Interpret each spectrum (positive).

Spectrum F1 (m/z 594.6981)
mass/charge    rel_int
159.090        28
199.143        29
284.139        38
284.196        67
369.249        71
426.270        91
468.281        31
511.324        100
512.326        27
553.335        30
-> Unassigned. RT = 4.2 min

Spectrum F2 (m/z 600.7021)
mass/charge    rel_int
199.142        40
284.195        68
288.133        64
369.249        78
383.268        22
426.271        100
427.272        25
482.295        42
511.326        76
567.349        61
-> Not annotated. RT = 4.2 min

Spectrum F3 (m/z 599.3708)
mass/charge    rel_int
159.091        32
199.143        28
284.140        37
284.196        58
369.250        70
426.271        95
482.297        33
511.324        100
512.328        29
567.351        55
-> Unknown. RT = 4.3 min

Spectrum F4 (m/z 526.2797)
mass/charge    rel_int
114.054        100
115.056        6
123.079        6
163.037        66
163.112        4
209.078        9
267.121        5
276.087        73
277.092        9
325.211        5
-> Formula candidates: C27H44NO7S+ (94% of fragment height); C25H45NNaO7S+ (100% of fragment height). RT = 4.3 min

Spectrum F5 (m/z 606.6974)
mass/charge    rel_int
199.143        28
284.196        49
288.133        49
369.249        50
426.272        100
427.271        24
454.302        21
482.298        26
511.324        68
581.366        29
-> Unassigned. RT = 4.3 min

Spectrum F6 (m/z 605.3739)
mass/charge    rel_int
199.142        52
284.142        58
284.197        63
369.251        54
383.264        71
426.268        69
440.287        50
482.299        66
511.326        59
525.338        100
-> Unknown. RT = 4.3 min

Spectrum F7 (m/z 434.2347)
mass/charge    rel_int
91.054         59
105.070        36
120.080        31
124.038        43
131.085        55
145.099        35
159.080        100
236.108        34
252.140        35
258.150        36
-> Ion C27H32NO4+, likely [M+H]+ of C27H31NO4; structure open. RT = 4.3 min.
Possible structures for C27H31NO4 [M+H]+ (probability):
  Asperchalasin F, CC1=CC(=O)OC1C(C)CC=CC1=C2C(=O)NC(Cc3ccccc3)C2C(C)C(C)C1=O 0.11
  none of these 0.89
Peaks:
  159.080 C11H11O+
  145.099 C11H13+
  131.085 C10H11+
  124.038 C6H6NO2+
  120.080 C8H10N+
  105.070 C8H9+
  91.054 C7H7+

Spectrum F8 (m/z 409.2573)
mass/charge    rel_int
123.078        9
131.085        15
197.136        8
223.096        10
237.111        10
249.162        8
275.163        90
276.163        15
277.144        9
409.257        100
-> Ion C23H37O6+, likely [M+H]+ of C23H36O6; structure open. A better scan would help confirm this. RT = 4.4 min.
Possible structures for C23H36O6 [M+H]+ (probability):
  Mevinic acid, CCC(C)C(=O)OC1CCC=C2C=CC(C)C(CCC(O)CC(O)CC(=O)O)C21 0.16
  CCC(C)C(=O)OC1CC(C)C=C2C=CCC(CCC(O)CC(O)CC(=O)O)C21 0.10
  CC(C)CC(=O)OC1CCC=C2C=CC(C)C(CCC(O)CC(O)CC(=O)O)C21 0.07
  CCC(C)C(=O)OC1CC=CC2=CCC(C)C(CCC(O)CC(O)CC(=O)O)C21 0.05
  CCC(C)C(=O)OC1CC(O)CC2C=CC(C)C(CCC3CC(O)CC(=O)O3)C21 0.04
  none of these 0.58
Peaks:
  409.257 C23H37O6+ precursor
  275.163 C17H23O3+ (C6H14O3 lost)
  237.111 C13H17O4+ (C10H20O2 lost)
  223.096 C12H15O4+ (C11H22O2 lost)
  131.085 C10H11+
  123.078 C8H11O+

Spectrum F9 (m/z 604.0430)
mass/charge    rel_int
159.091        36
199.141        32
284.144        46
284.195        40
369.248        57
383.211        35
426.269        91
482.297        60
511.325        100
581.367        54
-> Unknown. RT = 4.4 min

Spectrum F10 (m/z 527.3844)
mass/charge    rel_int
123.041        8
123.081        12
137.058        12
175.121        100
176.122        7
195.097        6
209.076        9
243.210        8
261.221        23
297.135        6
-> Fragments with one fitting formula: 123.081 C8H11O+. RT = 4.5 min

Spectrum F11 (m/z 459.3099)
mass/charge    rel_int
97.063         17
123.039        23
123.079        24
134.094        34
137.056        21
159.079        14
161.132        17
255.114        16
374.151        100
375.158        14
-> Best ion formula, uncertain: C28H43O5+. A better scan would help confirm this. Some main peaks are unassigned, so the spectrum may be mixed. RT = 4.5 min

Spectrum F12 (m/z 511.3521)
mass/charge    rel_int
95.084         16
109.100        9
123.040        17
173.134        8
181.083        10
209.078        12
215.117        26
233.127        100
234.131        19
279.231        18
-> Formula candidates: C28H51N2O4S+ (96% of fragment height). RT = 4.5 min

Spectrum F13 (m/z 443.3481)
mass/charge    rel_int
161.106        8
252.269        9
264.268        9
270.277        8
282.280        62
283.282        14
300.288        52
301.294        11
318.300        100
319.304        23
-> Best ion formula, uncertain: C29H47O3+. The call may need more than this one scan. Some main peaks are unassigned, so the spectrum may be mixed. RT = 4.6 min

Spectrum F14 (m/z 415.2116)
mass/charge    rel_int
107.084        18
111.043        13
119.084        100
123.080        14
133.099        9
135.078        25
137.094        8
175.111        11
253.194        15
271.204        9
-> Best ion formula, uncertain: C24H31O6+. RT = 4.6 min.
Peaks:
  271.204 C19H27O+ (C5H4O5 lost)
  253.194 C19H25+ (C5H6O6 lost)
  175.111 C12H15O+
  137.094 C9H13O+
  135.078 C9H11O+
  133.099 C10H13+
  123.080 C8H11O+
  119.084 C9H11+
  111.043 C6H7O2+
  107.084 C8H11+

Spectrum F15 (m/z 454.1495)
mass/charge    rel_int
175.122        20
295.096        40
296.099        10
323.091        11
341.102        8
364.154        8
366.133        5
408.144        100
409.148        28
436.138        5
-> Precursor loses CH2O2 to 408.144. RT = 4.6 min

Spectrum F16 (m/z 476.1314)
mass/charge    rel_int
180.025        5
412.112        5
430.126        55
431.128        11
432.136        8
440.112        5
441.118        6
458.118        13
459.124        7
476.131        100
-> Best ion formula, uncertain: C26H22NO8+. RT = 4.6 min.
Peaks:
  476.131 C26H22NO8+ precursor
  458.118 C26H20NO7+ (H2O lost)
  440.112 C26H18NO6+ (2 H2O lost)
  432.136 C25H22NO6+ (CO2 lost)
  430.126 C25H20NO6+ (CH2O2 lost)
  412.112 C25H18NO5+ (CH2O2 + H2O lost)

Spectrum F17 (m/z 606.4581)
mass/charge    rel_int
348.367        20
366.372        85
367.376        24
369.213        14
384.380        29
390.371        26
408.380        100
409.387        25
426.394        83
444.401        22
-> A weak lead: HexCer 26:0;O3, C32H63NO9, [M+H]+. RT = 4.6 min.
Peaks:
  444.401 C26H54NO4+ (C6H10O5 lost)
  426.394 C26H52NO3+ (C6H12O6 lost)
  408.380 C26H50NO2+ (C6H14O7 lost)
  384.380 C24H50NO2+
  366.372 C24H48NO+

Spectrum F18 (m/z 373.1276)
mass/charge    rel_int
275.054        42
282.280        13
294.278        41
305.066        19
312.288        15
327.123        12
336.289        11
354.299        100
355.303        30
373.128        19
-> The ion is C20H21O7+. A better scan would help confirm this. Some main peaks are unassigned, so the spectrum may be mixed. RT = 4.7 min

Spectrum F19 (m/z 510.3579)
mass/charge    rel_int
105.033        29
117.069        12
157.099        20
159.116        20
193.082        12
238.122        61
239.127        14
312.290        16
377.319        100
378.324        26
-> Fragments with one fitting formula: 159.116 C12H15+, 117.069 C9H9+. RT = 5.0 min

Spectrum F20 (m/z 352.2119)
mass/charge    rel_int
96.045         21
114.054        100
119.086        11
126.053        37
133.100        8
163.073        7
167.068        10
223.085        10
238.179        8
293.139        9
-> Formula candidates: C16H34NO5S+ (81% of fragment height). RT = 5.1 min

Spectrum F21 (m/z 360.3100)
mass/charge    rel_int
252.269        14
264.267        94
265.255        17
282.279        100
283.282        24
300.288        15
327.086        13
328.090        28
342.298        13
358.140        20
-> A weak lead: Cer 20:0;O3, C20H41NO4, [M+H]+. RT = 5.1 min.
Peaks:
  342.298 C20H40NO3+ (H2O lost)
  300.288 C18H38NO2+ (C2H4O2 lost)
  282.279 C18H36NO+ (C2H6O3 lost)
  264.267 C18H34N+ (C2H8O4 lost)
  252.269 C17H34N+ (C3H8O4 lost)

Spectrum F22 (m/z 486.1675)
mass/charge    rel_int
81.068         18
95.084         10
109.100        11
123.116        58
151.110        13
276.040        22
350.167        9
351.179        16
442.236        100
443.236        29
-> Fragments with one fitting formula: 123.116 C9H15+, 109.100 C8H13+. RT = 5.3 min

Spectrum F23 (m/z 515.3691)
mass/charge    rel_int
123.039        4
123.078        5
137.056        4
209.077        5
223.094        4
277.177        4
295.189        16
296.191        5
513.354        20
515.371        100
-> Unknown. RT = 5.4 min

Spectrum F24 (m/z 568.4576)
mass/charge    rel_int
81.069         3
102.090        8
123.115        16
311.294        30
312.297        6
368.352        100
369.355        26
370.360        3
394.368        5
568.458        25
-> Ion C33H62NO6+, likely [M+H]+ of C33H61NO6; structure open. RT = 5.6 min.
Possible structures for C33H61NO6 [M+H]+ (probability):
  CCCCCCCCCCCCCCCCCC(=O)OCCN1C(C)(C)CC(OC(=O)CCC(=O)O)CC1(C)C (in silico) 0.22
  none of these 0.78
Peaks:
  568.458 C33H62NO6+ precursor
  394.368 C25H48NO2+ (C8H14O4 lost)
  368.352 C23H46NO2+
  311.294 C20H39O2+
  123.115 C9H15+
  102.090 C5H12NO+

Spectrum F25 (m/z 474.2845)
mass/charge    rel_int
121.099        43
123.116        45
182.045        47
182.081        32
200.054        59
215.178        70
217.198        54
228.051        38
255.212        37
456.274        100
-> Ion C27H40NO6+, likely [M+H]+ of C27H39NO6; structure open. RT = 5.6 min.
Peaks:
  456.274 C27H38NO5+ (H2O lost)
  215.178 C16H23+
  200.054 C8H10NO5+
  182.081 C9H12NO3+
  182.045 C8H8NO4+
  123.116 C9H15+
  121.099 C9H13+

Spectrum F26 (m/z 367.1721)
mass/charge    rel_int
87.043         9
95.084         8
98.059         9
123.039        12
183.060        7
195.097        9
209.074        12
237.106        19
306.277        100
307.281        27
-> Best ion formula, uncertain: C17H28NaO7+. The call may need more than this one scan. Some main peaks are unassigned, so the spectrum may be mixed. RT = 5.9 min

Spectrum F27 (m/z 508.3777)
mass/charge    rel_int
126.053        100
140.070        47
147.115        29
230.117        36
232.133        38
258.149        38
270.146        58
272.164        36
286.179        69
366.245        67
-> Formula candidates: C30H54NO3S+ (96% of fragment height). RT = 6.1 min

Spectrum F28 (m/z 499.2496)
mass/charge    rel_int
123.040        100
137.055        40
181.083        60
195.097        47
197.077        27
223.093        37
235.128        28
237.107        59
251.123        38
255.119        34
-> Formula candidates: C23H40NaO10+ (96% of fragment height). RT = 7.1 min

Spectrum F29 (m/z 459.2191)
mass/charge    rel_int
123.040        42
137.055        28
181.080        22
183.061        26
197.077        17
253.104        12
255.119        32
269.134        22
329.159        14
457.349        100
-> Likely magnesium adduct ion: MgC16H38N3O8Cl+. RT = 7.2 min

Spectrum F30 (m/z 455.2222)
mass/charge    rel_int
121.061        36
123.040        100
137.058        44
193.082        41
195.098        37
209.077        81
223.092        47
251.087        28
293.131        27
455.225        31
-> Ion C21H36NaO9+, likely [M+Na]+ of C21H36O9; structure open. A better scan would help confirm this. RT = 8.0 min.
Peaks:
  455.225 C21H36NaO9+ precursor
  293.131 C14H22NaO5+ (C7H14O4 lost)
  251.087 C11H16NaO5+
  121.061 C6H10NaO+

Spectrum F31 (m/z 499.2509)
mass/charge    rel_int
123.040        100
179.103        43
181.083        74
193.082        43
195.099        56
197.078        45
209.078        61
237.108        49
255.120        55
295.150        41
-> Formula candidates: C23H40NaO10+ (100% of fragment height). RT = 8.4 min

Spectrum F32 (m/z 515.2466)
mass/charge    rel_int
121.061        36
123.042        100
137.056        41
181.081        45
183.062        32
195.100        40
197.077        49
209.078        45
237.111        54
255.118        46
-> Not annotated. RT = 9.0 min

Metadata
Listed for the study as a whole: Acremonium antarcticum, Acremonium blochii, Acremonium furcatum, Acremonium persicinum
Mass spectrometer: impact HD
Preparation in this study: Fungi grown on Cheerios-based medium, extracted, analysed by LC-MS/MS on a Bruker impact HD QTOF.
Sample: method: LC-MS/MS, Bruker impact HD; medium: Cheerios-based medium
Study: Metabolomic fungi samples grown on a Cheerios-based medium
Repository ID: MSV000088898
